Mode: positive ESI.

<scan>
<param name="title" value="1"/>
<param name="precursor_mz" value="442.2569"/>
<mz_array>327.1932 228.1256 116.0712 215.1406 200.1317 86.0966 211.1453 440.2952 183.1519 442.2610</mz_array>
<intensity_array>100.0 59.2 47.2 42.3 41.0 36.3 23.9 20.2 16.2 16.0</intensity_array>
<annotation>"C16H27N2O5+" "C11H18NO4+" "C5H10NO2+" "C10H19N2O3+" "" "C5H12N+" "C11H19N2O2+" "" "" "C21H36N3O7+ (precursor)"</annotation>
</scan>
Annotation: Tentatively COC(=O)CCC(=O)NC(CC(C)C)C(=O)NC(C(=O)N1CCCC1C(=O)O)C(C)C or a related isomer (C21H35N3O7, [M+H]+). Likely class: Carboxylic acids and derivatives. RT = 3.4 min.
Possible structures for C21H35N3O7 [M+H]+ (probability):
- 0.11 COC(=O)CCC(=O)NC(CC(C)C)C(=O)NC(C(=O)N1CCCC1C(=O)O)C(C)C
- 0.03 CC(C)CC(NC(=O)CCCC(=O)O)C(=O)NC(C(=O)N1CCCC1C(=O)O)C(C)C (in silico)
- 0.86 not listed

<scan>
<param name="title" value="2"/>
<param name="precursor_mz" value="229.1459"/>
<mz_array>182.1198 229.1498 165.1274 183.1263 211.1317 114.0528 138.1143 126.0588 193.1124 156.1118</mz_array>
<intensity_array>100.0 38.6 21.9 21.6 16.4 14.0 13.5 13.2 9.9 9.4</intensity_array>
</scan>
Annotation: Ion formula probably C12H21O4+. This scan alone may not settle the call. Much of the strong signal is not assigned to this ion. RT = 3.4 min

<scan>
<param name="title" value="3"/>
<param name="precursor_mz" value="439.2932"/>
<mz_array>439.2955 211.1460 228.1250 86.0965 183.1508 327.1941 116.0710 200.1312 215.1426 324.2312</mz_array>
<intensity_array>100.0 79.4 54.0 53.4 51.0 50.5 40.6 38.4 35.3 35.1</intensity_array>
<annotation>"C22H39N4O5+ (precursor)" "C11H19N2O2+" "C11H18NO4+" "C5H12N+" "C10H19N2O+" "C16H27N2O5+" "C5H10NO2+" "" "" "C17H30N3O3+"</annotation>
</scan>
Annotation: Likely formula C22H38N4O5 ([M+H]+, ion C22H39N4O5+). Likely class: Polypeptides. This scan alone may not settle the call. RT = 3.4 min.
Possible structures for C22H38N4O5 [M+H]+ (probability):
- 0.04 CCC(C)C(N)C(=O)N1CCCC1C(=O)NC(CC(C)C)C(=O)N1CCCC1C(=O)O (in silico)
- 0.04 CC(C)CC(N)C(=O)N1CCCC1C(=O)NC(CC(C)C)C(=O)N1CCCC1C(=O)O (in silico)
- 0.03 CCC(C)C(NC(=O)C1CCCN1C(=O)C(N)CC(C)C)C(=O)N1CCCC1C(=O)O (in silico)
- 0.89 not listed

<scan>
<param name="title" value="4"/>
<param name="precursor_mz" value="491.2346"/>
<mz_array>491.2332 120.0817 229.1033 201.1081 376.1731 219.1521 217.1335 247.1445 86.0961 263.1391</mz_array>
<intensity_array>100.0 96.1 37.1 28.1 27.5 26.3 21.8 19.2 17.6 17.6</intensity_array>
<annotation>"C24H35N4O5S+ (precursor)" "C8H10N+" "" "C9H17N2OS+" "C19H26N3O3S+" "" "C13H17N2O+" "C14H19N2O2+" "C5H12N+" "C14H19N2O3+"</annotation>
</scan>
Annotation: Likely formula C24H34N4O5S ([M+H]+, ion C24H35N4O5S+). RT = 3.4 min.
Possible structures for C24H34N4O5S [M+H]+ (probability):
- 0.16 CSCCC(N)C(=O)N1CCCC1C(=O)NC(Cc1ccccc1)C(=O)N1CCCC1C(=O)O (in silico)
- 0.03 CSCCC(NC(=O)C1CCCN1)C(=O)NC(Cc1ccccc1)C(=O)N1CCCC1C(=O)O (in silico)
- 0.81 not listed

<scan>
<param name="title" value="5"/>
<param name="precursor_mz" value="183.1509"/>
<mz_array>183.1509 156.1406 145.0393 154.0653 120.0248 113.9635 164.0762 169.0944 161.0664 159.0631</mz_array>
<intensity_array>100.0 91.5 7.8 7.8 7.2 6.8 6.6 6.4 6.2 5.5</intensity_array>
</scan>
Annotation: Ion formula probably C10H19N2O+. This scan alone may not settle the call. RT = 3.5 min

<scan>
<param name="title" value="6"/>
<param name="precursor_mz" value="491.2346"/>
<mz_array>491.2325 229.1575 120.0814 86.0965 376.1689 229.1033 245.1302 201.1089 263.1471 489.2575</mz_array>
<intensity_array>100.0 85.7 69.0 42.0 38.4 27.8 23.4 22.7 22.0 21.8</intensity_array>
<annotation>"C24H35N4O5S+ (precursor)" "C11H21N2O3+" "C8H10N+" "C5H12N+" "" "" "C14H17N2O2+" "" "C16H23OS+" ""</annotation>
</scan>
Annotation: Ion formula probably C24H35N4O5S+. This scan alone may not settle the call. RT = 3.5 min.
Possible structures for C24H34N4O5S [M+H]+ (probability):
- 0.08 CSCCC(N)C(=O)N1CCCC1C(=O)NC(Cc1ccccc1)C(=O)N1CCCC1C(=O)O (in silico)
- 0.03 CSCCC(NC(=O)C1CCCN1)C(=O)NC(Cc1ccccc1)C(=O)N1CCCC1C(=O)O (in silico)
- 0.89 not listed

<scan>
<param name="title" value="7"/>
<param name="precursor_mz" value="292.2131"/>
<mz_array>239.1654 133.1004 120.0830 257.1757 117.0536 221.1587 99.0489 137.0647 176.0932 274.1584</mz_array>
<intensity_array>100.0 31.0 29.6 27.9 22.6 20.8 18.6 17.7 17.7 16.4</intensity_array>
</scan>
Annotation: Ion formula probably C14H30NO5+. RT = 3.5 min

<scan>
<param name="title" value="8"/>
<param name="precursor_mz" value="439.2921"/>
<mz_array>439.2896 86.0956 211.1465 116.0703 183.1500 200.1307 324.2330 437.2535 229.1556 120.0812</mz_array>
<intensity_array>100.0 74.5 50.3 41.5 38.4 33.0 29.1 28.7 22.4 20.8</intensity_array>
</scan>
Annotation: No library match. No formula scored well. Fragments with one fitting formula: 120.0812 C8H10N+, 116.0703 C5H10NO2+, 86.0956 C5H12N+. Often a marker: 120.0812 (phenylalanine immonium), 86.0956 (leucine or isoleucine immonium); isomers are possible. RT = 3.5 min

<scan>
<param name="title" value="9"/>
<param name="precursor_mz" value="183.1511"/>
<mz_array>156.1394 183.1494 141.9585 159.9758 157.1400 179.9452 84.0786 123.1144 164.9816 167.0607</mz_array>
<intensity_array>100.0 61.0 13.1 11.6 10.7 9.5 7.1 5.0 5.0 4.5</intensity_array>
<annotation>"C9H18NO+" "C10H19N2O+ (precursor)" "" "" "" "" "" "" "" ""</annotation>
</scan>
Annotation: Likely formula C10H18N2O ([M+H]+, ion C10H19N2O+). This scan alone may not settle the call. RT = 3.5 min

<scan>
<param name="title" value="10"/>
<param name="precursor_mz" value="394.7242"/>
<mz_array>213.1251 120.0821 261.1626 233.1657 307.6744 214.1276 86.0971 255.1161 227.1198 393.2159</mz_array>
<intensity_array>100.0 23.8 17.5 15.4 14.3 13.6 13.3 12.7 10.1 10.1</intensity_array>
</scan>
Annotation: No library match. No formula scored well. Fragments with one fitting formula: 120.0821 C8H10N+, 86.0971 C5H12N+. Often a marker: 120.0821 (phenylalanine immonium); isomers are possible. RT = 3.5 min

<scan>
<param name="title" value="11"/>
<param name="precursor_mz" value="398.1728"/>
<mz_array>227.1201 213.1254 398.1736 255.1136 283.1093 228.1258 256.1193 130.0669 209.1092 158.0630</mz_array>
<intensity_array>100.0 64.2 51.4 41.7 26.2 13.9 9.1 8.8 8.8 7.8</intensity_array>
<annotation>"C14H15N2O+" "C10H17N2O3+" "C21H24N3O5+ (precursor)" "C15H15N2O2+" "C16H15N2O3+" "" "" "C9H8N+" "C14H13N2+" ""</annotation>
</scan>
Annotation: Likely formula C21H23N3O5 ([M+H]+, ion C21H24N3O5+). RT = 3.5 min.
Possible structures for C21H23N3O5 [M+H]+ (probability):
- 0.21 O=C(Cc1c[nH]c2ccccc12)C(=O)N1CCCC1C(=O)N1CCCC1C(=O)O (in silico)
- 0.79 not listed

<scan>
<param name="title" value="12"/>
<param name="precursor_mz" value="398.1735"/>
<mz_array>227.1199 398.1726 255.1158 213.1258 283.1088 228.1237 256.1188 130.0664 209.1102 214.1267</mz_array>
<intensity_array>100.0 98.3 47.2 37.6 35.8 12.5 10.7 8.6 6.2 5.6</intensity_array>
<annotation>"C14H15N2O+" "C21H24N3O5+ (precursor)" "C15H15N2O2+" "C10H17N2O3+" "C16H15N2O3+" "" "" "C9H8N+" "C14H13N2+" ""</annotation>
</scan>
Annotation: Likely formula C21H23N3O5 ([M+H]+, ion C21H24N3O5+). RT = 3.5 min.
Possible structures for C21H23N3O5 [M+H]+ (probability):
- 0.21 O=C(Cc1c[nH]c2ccccc12)C(=O)N1CCCC1C(=O)N1CCCC1C(=O)O (in silico)
- 0.79 not listed

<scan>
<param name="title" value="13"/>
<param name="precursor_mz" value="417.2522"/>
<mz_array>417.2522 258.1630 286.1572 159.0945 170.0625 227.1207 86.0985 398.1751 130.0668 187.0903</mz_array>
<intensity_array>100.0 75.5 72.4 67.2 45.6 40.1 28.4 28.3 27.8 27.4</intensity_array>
<annotation>"C22H33N4O4+ (precursor)" "" "C16H20N3O2+" "" "" "C14H15N2O+" "" "" "C9H8N+" ""</annotation>
</scan>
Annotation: Ion formula C22H33N4O4+; adduct and structure open. This scan alone may not settle the call. RT = 3.5 min.
Possible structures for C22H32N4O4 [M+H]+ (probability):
- 0.11 CCC(C)C(NC(=O)C(Cc1c[nH]c2ccccc12)NC(=O)C(N)C(C)C)C(=O)O
- 0.11 CC(C)CC(NC(=O)C(NC(=O)C(N)Cc1c[nH]c2ccccc12)C(C)C)C(=O)O
- 0.04 CCC(C)C(NC(=O)C(NC(=O)C(N)Cc1c[nH]c2ccccc12)C(C)C)C(=O)O
- 0.74 not listed

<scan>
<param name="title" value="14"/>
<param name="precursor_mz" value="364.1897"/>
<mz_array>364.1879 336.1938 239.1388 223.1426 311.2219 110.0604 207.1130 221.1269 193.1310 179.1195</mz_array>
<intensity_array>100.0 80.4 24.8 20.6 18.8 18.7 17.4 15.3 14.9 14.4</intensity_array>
<annotation>"C18H26N3O5+ (precursor)" "C17H26N3O4+" "C12H19N2O3+" "" "" "C6H8NO+" "C11H15N2O2+" "" "" "C10H15N2O+"</annotation>
</scan>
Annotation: Ion formula probably C18H26N3O5+. This scan alone may not settle the call. RT = 3.5 min

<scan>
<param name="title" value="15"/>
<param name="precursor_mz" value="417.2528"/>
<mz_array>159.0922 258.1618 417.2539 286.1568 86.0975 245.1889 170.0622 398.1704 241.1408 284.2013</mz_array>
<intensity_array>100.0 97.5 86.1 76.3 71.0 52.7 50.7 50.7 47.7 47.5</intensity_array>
<annotation>"C10H11N2+" "C15H20N3O+" "C22H33N4O4+ (precursor)" "C16H20N3O2+" "C5H12N+" "C12H25N2O3+" "C11H8NO+" "" "" "C19H26NO+"</annotation>
</scan>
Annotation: Ion formula C22H33N4O4+; adduct and structure open. This scan alone may not settle the call. RT = 3.6 min.
Possible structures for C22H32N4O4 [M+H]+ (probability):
- 0.11 CCC(C)C(NC(=O)C(Cc1c[nH]c2ccccc12)NC(=O)C(N)C(C)C)C(=O)O
- 0.11 CC(C)CC(NC(=O)C(NC(=O)C(N)Cc1c[nH]c2ccccc12)C(C)C)C(=O)O
- 0.04 CCC(C)C(NC(=O)C(NC(=O)C(N)Cc1c[nH]c2ccccc12)C(C)C)C(=O)O
- 0.74 not listed

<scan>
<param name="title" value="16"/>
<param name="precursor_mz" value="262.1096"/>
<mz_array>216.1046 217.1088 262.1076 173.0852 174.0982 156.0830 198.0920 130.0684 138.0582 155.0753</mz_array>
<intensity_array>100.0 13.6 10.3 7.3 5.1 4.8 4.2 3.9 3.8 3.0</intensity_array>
<annotation>"C13H14NO2+" "" "C14H16NO4+ (precursor)" "" "" "C11H10N+" "C13H12NO+" "" "" ""</annotation>
</scan>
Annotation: Likely formula C14H15NO4 ([M+H]+, ion C14H16NO4+). This scan alone may not settle the call. RT = 3.6 min

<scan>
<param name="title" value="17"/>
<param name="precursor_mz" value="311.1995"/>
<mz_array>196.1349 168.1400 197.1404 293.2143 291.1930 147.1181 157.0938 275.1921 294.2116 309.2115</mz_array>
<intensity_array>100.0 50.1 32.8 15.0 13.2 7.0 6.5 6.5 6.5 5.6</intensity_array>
<annotation>"C11H18NO2+" "C10H18NO+" "" "" "" "C11H15+" "" "" "" ""</annotation>
</scan>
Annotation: Likely formula C16H26N2O4 ([M+H]+, ion C16H27N2O4+). Likely class: Carboxylic acids and derivatives. RT = 3.6 min.
Possible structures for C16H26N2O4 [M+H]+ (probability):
- 0.13 CC(C)(C)CC(=O)N1CCCC1C(=O)N1CCC(C(=O)O)C1
- 0.06 CCCCCC(=O)N1CCCC1C(=O)N1CCCC1C(=O)O (in silico)
- 0.81 not listed

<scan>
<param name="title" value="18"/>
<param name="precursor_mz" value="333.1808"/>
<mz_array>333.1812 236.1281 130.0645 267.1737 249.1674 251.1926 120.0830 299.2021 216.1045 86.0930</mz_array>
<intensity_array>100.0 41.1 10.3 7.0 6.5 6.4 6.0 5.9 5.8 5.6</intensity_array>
<annotation>"C16H26N2NaO4+ (precursor)" "" "" "C14H23N2O3+" "" "" "" "" "C13H14NO2+" ""</annotation>
</scan>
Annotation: Ion formula probably C16H26N2NaO4+. This scan alone may not settle the call. RT = 3.6 min

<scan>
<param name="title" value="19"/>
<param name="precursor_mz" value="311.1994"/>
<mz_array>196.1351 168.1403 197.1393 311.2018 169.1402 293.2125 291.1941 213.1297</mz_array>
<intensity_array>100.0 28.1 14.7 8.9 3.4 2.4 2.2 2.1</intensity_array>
<annotation>"C11H18NO2+" "C10H18NO+" "" "C16H27N2O4+ (precursor)" "" "" "" ""</annotation>
</scan>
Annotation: Likely formula C16H26N2O4 ([M+H]+, ion C16H27N2O4+). Likely class: Carboxylic acids and derivatives. RT = 3.6 min.
Possible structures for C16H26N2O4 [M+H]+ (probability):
- 0.13 CC(C)(C)CC(=O)N1CCCC1C(=O)N1CCC(C(=O)O)C1
- 0.06 CCCCCC(=O)N1CCCC1C(=O)N1CCCC1C(=O)O (in silico)
- 0.81 not listed

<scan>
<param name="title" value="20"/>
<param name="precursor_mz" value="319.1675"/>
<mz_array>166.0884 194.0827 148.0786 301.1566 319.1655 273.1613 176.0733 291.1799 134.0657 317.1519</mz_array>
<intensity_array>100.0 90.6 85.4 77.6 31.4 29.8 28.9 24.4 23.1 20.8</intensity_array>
<annotation>"C9H12NO2+" "C10H12NO3+" "" "C17H21N2O3+" "C17H23N2O4+ (precursor)" "C16H21N2O2+" "" "" "" ""</annotation>
</scan>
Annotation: Ion formula probably C17H23N2O4+. RT = 3.6 min.
Possible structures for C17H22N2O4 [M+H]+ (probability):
- 0.15 CCc1c(Cc2[nH]c(C(=O)O)c(C)c2CC)[nH]c(C(=O)O)c1C
- 0.85 not listed

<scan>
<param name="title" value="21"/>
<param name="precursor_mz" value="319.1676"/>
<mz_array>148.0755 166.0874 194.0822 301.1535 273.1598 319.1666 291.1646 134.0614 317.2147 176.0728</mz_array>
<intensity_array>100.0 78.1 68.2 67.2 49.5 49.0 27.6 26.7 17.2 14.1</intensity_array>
<annotation>"C9H10NO+" "C9H12NO2+" "C10H12NO3+" "" "C16H21N2O2+" "C17H23N2O4+ (precursor)" "" "C8H8NO+" "" "C10H10NO2+"</annotation>
</scan>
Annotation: Ion formula probably C17H23N2O4+. RT = 3.6 min

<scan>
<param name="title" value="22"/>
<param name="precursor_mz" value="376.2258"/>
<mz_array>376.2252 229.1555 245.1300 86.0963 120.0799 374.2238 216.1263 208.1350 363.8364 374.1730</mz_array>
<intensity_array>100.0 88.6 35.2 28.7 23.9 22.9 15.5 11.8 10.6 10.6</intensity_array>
<annotation>"C20H30N3O4+ (precursor)" "C11H21N2O3+" "C14H17N2O2+" "C5H12N+" "" "" "" "C12H18NO2+" "" ""</annotation>
</scan>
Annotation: Ion formula probably C20H30N3O4+. RT = 3.7 min.
Possible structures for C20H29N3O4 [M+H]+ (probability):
- 0.38 Phe-Pro-Ile, CCC(C)C(NC(=O)C1CCCN1C(=O)C(N)Cc1ccccc1)C(=O)O
- 0.06 CC(C)C(NC(=O)C1CCN(C(=O)C(N)Cc2ccccc2)CC1)C(=O)O
- 0.56 not listed

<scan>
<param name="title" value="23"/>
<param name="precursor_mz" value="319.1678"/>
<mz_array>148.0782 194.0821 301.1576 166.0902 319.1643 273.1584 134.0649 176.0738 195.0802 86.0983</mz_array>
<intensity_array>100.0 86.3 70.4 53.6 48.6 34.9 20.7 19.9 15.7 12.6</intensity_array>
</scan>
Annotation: Ion formula C17H23N2O4+; adduct and structure open. This scan alone may not settle the call. RT = 3.7 min

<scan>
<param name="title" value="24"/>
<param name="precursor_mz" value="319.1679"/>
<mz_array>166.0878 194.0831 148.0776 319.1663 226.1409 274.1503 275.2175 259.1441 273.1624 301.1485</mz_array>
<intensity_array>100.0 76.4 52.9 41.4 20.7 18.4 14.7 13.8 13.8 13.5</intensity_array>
<annotation>"C9H12NO2+" "C10H12NO3+" "C9H10NO+" "C17H23N2O4+ (precursor)" "" "" "" "C15H19N2O2+" "C16H21N2O2+" ""</annotation>
</scan>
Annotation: Likely formula C17H22N2O4 ([M+H]+, ion C17H23N2O4+). This scan alone may not settle the call. RT = 3.7 min.
Possible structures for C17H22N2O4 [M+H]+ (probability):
- 0.15 CCc1c(Cc2[nH]c(C(=O)O)c(C)c2CC)[nH]c(C(=O)O)c1C
- 0.85 not listed

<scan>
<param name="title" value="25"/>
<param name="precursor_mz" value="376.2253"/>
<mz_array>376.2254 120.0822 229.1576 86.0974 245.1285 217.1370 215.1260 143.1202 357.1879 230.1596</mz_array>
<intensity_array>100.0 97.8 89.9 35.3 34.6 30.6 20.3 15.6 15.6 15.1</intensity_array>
<annotation>"C20H30N3O4+ (precursor)" "C8H10N+" "C11H21N2O3+" "C5H12N+" "C14H17N2O2+" "" "" "" "" ""</annotation>
</scan>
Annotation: Ion formula probably C20H30N3O4+. RT = 3.7 min.
Possible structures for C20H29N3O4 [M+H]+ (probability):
- 0.31 Phe-Pro-Ile, CCC(C)C(NC(=O)C1CCCN1C(=O)C(N)Cc1ccccc1)C(=O)O
- 0.06 CC(C)C(NC(=O)C1CCN(C(=O)C(N)Cc2ccccc2)CC1)C(=O)O
- 0.63 not listed

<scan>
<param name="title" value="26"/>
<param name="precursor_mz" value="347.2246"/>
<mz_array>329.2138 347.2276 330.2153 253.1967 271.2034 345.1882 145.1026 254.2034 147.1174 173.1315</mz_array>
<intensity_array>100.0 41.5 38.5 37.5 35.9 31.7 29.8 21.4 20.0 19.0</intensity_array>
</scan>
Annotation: Ion formula probably C21H31O4+. RT = 3.7 min

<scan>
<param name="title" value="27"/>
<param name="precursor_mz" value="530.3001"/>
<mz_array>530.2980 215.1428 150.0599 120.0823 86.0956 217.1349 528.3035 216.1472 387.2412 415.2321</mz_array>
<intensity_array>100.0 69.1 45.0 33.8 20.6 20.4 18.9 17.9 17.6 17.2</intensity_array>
<annotation>"C27H40N5O6+ (precursor)" "" "" "C8H10N+" "C5H12N+" "C13H17N2O+" "" "" "C21H31N4O3+" ""</annotation>
</scan>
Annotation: Ion formula probably C27H40N5O6+. This scan alone may not settle the call. RT = 3.7 min

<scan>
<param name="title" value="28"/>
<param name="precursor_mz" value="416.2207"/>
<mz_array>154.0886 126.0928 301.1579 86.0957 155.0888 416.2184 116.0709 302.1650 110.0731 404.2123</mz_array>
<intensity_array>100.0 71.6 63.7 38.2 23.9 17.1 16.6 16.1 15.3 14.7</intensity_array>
<annotation>"" "C7H12NO+" "C17H21N2O3+" "C5H12N+" "" "C22H30N3O5+ (precursor)" "C5H10NO2+" "C20H20N3+" "" ""</annotation>
</scan>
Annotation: Likely formula C22H29N3O5 ([M+H]+, ion C22H30N3O5+). This scan alone may not settle the call. RT = 3.7 min

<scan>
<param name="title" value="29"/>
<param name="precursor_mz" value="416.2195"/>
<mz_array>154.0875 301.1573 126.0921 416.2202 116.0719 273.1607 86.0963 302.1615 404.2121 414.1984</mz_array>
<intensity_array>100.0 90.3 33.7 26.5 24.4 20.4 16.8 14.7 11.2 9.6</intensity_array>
<annotation>"C8H12NO2+" "C17H21N2O3+" "C7H12NO+" "C22H30N3O5+ (precursor)" "C5H10NO2+" "C16H21N2O2+" "C5H12N+" "" "" ""</annotation>
</scan>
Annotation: Ion formula probably C22H30N3O5+. This scan alone may not settle the call. RT = 3.7 min

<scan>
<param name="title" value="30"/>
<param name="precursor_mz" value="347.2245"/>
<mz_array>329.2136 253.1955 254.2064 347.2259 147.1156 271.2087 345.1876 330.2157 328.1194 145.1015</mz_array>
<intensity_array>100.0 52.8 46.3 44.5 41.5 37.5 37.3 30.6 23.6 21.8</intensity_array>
<annotation>"C21H29O3+" "C19H25+" "" "C21H31O4+ (precursor)" "" "C19H27O+" "" "" "" "C11H13+"</annotation>
</scan>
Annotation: Ion formula probably C21H31O4+. RT = 3.7 min.
Possible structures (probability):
- 0.07 Tetrahydrocortisone, CC12CCC(O)CC1CCC1C2C(=O)CC2(C)C1CCC2(O)C(=O)CO as [M+H-H2O]+
- 0.06 CC(=O)C12OC1CC1C3CCC4CC(O)CCC4(C)C3CC(=O)C12C as [M+H]+
- 0.87 not listed

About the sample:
Sample origin: Mus musculus
Mass spectrometer: maXis
Study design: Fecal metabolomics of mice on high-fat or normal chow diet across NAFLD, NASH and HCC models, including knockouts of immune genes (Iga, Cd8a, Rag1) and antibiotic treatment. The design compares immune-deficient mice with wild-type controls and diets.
Sample metadata: time: 11 months; material: feces; extract: ethanol-water (9:1); strain: C57Bl/6; method: reverse phase C18, ESI positive, maXis Impact HD; antibiotics: none; genotype: Cd8a knockout; treatment: high-fat diet; health: obese, CD8KO
Dataset: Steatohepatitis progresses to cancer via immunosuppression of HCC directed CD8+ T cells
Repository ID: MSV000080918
